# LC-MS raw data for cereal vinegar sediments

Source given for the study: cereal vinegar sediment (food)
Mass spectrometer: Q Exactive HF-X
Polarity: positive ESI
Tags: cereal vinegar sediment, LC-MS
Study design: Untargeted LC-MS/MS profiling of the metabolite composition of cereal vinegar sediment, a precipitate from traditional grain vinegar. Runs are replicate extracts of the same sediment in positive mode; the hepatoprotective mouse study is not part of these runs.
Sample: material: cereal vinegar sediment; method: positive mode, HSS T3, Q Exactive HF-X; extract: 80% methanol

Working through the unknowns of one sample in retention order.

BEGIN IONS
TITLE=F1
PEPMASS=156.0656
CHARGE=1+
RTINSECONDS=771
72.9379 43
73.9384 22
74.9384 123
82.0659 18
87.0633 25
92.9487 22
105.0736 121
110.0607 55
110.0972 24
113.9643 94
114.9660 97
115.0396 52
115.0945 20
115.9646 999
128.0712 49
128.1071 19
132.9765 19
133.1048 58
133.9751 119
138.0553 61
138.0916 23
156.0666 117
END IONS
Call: Ion formula probably C7H10NO3+. May be an in-source fragment. Much of the strong signal is not assigned to this ion.

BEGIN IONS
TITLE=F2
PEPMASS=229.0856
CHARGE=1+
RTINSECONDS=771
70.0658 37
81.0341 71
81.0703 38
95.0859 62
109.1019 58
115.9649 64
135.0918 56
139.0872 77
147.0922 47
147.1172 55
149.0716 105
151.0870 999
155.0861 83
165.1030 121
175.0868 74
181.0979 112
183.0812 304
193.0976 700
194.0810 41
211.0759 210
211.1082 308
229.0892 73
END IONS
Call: Ion formula probably C14H13O3+.

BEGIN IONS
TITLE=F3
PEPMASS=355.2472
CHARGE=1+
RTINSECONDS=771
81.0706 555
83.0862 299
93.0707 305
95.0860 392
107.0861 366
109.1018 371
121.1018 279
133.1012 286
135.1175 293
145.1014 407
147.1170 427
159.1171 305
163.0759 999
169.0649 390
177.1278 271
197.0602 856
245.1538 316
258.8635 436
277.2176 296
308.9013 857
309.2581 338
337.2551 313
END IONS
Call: C20H35O5+; most likely C20H34O5 as [M+H]+. No structure assigned. Confidence 0.72.
Possible structures for C20H34O5 [M+H]+ (probability): 0.07 CC1CCC2(CO)C(C(=O)O)=CCCC2C1(C)CCC(CO)CCO; 0.04 alprostadil, CCCCCC(O)C=CC1C(O)CC(=O)C1CCCCCCC(=O)O; 0.89 not listed
Annotated peaks: 81.0706 C6H9+; 83.0862 C6H11+; 93.0707 C7H9+; 95.0860 C7H11+; 107.0861 C8H11+; 109.1018 C8H13+; 121.1018 C9H13+; 133.1012 C10H13+; 135.1175 C10H15+; 145.1014 C11H13+; 147.1170 C11H15+; 159.1171 C12H15+; 163.0759 C10H11O2+; 169.0649 C12H9O+; 177.1278 C12H17O+; 277.2176 C18H29O2+

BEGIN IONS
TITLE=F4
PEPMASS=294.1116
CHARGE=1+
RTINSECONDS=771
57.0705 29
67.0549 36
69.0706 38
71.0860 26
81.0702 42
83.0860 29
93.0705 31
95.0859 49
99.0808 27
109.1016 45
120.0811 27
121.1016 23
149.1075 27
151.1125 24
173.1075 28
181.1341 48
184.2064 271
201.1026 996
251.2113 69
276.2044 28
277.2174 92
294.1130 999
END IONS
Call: Unassigned.

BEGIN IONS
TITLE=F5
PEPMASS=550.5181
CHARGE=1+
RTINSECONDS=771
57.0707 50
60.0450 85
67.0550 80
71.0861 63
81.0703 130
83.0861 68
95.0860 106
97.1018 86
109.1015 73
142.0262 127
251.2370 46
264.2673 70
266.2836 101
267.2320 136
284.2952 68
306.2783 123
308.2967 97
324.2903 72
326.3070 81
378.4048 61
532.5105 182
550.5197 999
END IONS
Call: A weak lead: Cer 35:1;O3, C35H69NO4, [M+H-H2O]+. Confidence 0.69.
Annotated peaks: 57.0707 C4H9+; 60.0450 C2H6NO+; 67.0550 C5H7+; 71.0861 C5H11+; 81.0703 C6H9+; 83.0861 C6H11+; 95.0860 C7H11+; 97.1018 C7H13+; 109.1015 C8H13+; 284.2952 C18H38NO+; 308.2967 C20H38NO+; 324.2903 C20H38NO2+; 326.3070 C20H40NO2+; 532.5105 C35H66NO2+; 550.5197 C35H68NO3+ (precursor)

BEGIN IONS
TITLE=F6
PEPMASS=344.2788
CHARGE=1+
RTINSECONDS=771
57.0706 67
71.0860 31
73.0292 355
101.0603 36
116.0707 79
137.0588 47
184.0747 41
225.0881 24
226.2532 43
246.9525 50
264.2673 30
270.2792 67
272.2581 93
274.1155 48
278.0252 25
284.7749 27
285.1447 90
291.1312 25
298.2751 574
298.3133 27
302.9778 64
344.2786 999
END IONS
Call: Losses from the precursor: CH2O2 to 298.2751, C2H2O3 to 270.2792. Ranked ion formulas (unconfirmed): C19H38NO4+, score 0.90. The first would be C19H37NO4 as [M+H]+. Under C19H38NO4+: assigned ions: 298.2751 C18H36NO2+, 226.2532 C15H32N+, 116.0707 C5H10NO2+, 101.0603 C5H9O2+, 73.0292 C3H5O2+, 71.0860 C5H11+, 57.0706 C4H9+.

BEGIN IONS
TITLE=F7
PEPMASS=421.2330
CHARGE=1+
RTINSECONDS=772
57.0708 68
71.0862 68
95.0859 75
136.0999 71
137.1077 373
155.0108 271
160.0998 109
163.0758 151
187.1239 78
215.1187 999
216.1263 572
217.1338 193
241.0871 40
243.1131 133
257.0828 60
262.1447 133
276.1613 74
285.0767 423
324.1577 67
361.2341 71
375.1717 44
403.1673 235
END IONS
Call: By mass alone: 137.1077 C8H13N2+, 95.0859 C7H11+, 71.0862 C5H11+. Ranked ion formulas (unconfirmed): C22H33N2O6+, score 0.26.

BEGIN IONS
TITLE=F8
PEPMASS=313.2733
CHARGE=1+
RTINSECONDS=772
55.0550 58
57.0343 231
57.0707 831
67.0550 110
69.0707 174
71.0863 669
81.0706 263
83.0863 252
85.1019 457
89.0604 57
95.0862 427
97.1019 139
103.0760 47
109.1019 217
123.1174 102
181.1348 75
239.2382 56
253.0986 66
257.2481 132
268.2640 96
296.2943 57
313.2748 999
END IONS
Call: Probably MG 16:0, C19H38O4, as [M+H-H2O]+. Confidence 0.83.
Annotated peaks: 55.0550 C4H7+; 57.0343 C3H5O+; 57.0707 C4H9+; 67.0550 C5H7+; 69.0707 C5H9+; 71.0863 C5H11+; 81.0706 C6H9+; 83.0863 C6H11+; 85.1019 C6H13+; 95.0862 C7H11+; 97.1019 C7H13+; 103.0760 C5H11O2+; 109.1019 C8H13+; 123.1174 C9H15+; 239.2382 C16H31O+; 257.2481 C16H33O2+; 313.2748 C19H37O3+ (precursor)

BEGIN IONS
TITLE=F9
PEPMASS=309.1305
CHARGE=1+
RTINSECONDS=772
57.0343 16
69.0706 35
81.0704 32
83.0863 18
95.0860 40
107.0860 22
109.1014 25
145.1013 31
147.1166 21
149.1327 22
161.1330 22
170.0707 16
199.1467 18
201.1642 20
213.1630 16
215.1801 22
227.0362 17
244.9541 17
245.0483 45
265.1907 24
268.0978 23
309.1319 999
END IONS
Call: Ion formula probably C14H22NaO6+. Another ion of the same compound would help confirm this. Confidence 0.85.
Annotated peaks: 57.0343 C3H5O+; 69.0706 C5H9+; 81.0704 C6H9+; 83.0863 C6H11+; 95.0860 C7H11+; 107.0860 C8H11+; 109.1014 C8H13+; 145.1013 C11H13+; 147.1166 C11H15+; 149.1327 C11H17+; 161.1330 C12H17+; 309.1319 C14H22NaO6+ (precursor)

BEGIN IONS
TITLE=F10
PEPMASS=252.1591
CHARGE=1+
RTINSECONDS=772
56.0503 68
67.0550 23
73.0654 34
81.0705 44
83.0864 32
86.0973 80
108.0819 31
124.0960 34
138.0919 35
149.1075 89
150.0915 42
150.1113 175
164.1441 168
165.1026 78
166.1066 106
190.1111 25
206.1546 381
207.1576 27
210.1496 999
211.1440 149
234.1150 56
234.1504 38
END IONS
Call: C14H22NO3+; most likely C14H21NO3 as [M+H]+. No structure assigned. Confidence 0.89.
Annotated peaks: 56.0503 C3H6N+; 81.0705 C6H9+; 86.0973 C5H12N+; 150.0915 C9H12NO+; 164.1441 C11H18N+; 206.1546 C13H20NO+; 210.1496 C12H20NO2+

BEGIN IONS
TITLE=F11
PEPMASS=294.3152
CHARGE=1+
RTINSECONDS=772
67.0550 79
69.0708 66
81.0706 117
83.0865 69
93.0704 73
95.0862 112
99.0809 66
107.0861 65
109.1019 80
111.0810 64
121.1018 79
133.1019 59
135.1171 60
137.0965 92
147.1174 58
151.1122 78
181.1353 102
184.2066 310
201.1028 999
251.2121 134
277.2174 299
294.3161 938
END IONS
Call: Ion formula probably C20H40N+. Another ion of the same compound would help confirm this.

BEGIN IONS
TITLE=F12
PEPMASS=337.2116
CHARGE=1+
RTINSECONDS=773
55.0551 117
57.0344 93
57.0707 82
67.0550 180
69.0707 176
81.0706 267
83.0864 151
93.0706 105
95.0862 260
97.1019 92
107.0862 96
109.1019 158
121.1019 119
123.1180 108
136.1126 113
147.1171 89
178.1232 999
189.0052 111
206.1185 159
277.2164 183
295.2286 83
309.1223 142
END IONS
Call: By mass alone: 147.1171 C11H15+, 136.1126 C9H14N+, 121.1019 C9H13+, 109.1019 C8H13+, 107.0862 C8H11+, 97.1019 C7H13+, 95.0862 C7H11+, 93.0706 C7H9+, 83.0864 C6H11+, 81.0706 C6H9+, 69.0707 C5H9+, 67.0550 C5H7+. Ranked ion formulas (unconfirmed): C18H29N2O4+, score 0.38.

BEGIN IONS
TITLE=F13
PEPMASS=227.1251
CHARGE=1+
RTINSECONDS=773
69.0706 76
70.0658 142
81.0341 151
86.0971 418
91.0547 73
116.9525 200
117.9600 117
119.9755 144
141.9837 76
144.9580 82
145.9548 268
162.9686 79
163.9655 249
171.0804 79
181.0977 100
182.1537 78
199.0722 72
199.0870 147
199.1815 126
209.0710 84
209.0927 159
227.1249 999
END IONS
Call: By mass alone: 69.0706 C5H9+.

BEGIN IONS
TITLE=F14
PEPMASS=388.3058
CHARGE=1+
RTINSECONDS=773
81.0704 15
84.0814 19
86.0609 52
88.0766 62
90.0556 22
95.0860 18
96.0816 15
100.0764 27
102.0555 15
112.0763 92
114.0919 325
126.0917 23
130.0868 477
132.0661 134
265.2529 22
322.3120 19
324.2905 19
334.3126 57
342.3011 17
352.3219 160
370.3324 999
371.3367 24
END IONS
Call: By mass alone: 132.0661 C5H10NO3+, 130.0868 C6H12NO2+, 114.0919 C6H12NO+, 112.0763 C6H10NO+, 88.0766 C4H10NO+, 86.0609 C4H8NO+.

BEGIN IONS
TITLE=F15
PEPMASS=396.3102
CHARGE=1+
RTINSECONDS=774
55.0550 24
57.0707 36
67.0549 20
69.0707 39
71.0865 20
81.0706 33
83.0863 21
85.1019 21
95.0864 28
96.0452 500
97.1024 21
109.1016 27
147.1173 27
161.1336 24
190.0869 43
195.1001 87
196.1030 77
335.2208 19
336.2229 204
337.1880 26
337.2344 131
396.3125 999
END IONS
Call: By mass alone: 147.1173 C11H15+, 109.1016 C8H13+, 96.0452 C5H6NO+, 95.0864 C7H11+, 81.0706 C6H9+, 69.0707 C5H9+, 57.0707 C4H9+.

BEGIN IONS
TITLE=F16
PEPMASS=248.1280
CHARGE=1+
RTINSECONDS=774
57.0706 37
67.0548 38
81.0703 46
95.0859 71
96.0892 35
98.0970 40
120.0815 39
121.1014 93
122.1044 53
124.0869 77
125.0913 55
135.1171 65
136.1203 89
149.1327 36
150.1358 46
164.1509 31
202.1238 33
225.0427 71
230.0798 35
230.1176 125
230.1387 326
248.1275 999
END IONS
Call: Losses from the precursor: H2O to 230.1176. By mass alone: 149.1327 C11H17+, 135.1171 C10H15+, 121.1014 C9H13+, 120.0815 C8H10N+, 98.0970 C6H12N+, 95.0859 C7H11+, 81.0703 C6H9+, 67.0548 C5H7+, 57.0706 C4H9+.

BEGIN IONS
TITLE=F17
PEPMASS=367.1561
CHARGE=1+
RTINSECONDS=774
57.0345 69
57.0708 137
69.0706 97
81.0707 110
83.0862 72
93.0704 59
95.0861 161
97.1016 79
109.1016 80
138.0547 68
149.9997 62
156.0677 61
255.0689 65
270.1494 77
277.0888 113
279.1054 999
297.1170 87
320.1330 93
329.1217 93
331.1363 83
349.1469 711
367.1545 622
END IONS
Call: Losses from the precursor: H2O to 349.1469. Ranked ion formulas (unconfirmed): C20H20FN4O2+, score 0.75. The first would be C20H19FN4O2 as [M+H]+. Under C20H20FN4O2+: peaks explained: 349.1469 C20H18FN4O+, 331.1363 C20H16FN4+, 279.1054 C16H12FN4+, 277.0888 C16H10FN4+, 255.0689 C13H8FN4O+, 138.0547 C7H8NO2+, 109.1016 C8H13+, 97.1016 C7H13+, 95.0861 C7H11+, 93.0704 C7H9+, 83.0862 C6H11+, 81.0707 C6H9+, 69.0706 C5H9+, 57.0708 C4H9+, 57.0345 C3H5O+.

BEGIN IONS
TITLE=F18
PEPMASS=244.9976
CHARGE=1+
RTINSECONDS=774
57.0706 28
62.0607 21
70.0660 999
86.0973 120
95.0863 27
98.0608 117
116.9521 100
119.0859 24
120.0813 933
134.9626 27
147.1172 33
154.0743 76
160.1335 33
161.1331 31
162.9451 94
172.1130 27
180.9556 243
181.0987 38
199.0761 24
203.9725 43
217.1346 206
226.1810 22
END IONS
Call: No annotation.

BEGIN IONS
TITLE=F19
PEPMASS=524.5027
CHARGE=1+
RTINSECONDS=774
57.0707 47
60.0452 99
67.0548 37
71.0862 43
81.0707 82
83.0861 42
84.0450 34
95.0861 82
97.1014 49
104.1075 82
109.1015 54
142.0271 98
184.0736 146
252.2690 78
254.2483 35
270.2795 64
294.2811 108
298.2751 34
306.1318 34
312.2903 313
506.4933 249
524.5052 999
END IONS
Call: By mass alone: 109.1015 C8H13+, 104.1075 C5H14NO+, 97.1014 C7H13+, 95.0861 C7H11+, 84.0450 C4H6NO+, 83.0861 C6H11+, 81.0707 C6H9+, 71.0862 C5H11+, 67.0548 C5H7+, 57.0707 C4H9+. Possible markers: 104.1075 (choline).

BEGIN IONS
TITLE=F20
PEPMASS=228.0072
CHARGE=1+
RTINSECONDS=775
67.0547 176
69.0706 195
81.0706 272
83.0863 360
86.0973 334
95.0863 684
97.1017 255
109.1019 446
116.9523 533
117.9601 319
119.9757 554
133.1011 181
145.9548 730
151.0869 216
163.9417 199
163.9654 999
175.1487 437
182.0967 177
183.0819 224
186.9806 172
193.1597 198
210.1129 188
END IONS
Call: No confident match or formula.

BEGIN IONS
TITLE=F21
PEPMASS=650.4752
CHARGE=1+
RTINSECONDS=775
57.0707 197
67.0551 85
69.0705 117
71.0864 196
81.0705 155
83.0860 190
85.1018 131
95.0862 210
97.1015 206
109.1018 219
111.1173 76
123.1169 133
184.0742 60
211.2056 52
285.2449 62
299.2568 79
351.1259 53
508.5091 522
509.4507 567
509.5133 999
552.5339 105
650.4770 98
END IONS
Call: Composition C34H69NO8P+; not identified further. Likely class: Glycerophospholipids. Confidence 1.00.
Annotated peaks: 57.0707 C4H9+; 67.0551 C5H7+; 69.0705 C5H9+; 71.0864 C5H11+; 81.0705 C6H9+; 83.0860 C6H11+; 85.1018 C6H13+; 95.0862 C7H11+; 97.1015 C7H13+; 109.1018 C8H13+; 111.1173 C8H15+; 123.1169 C9H15+; 184.0742 C5H15NO4P+; 650.4770 C34H69NO8P+ (precursor)

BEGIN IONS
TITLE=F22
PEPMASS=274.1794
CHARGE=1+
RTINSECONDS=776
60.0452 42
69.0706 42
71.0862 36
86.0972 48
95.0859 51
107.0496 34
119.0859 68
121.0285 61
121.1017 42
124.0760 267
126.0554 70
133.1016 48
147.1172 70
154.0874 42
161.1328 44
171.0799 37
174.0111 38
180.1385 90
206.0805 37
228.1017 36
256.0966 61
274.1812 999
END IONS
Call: Ion formula probably C17H24NO2+. This scan alone may not settle the call. Confidence 0.84.
Possible structures for C17H20O2 [M+NH4]+ (probability): 0.11 Bisphenol C, Cc1cc(C(C)(C)c2ccc(O)c(C)c2)ccc1O; 0.89 not listed
Annotated peaks: 60.0452 C2H6NO+; 69.0706 C5H9+; 71.0862 C5H11+; 86.0972 C5H12N+; 95.0859 C7H11+; 107.0496 C7H7O+; 119.0859 C9H11+; 121.0285 C7H5O2+; 121.1017 C9H13+; 124.0760 C7H10NO+; 126.0554 C6H8NO2+; 133.1016 C10H13+; 147.1172 C11H15+; 154.0874 C8H12NO2+; 161.1328 C12H17+; 180.1385 C11H18NO+; 274.1812 C17H24NO2+ (precursor)
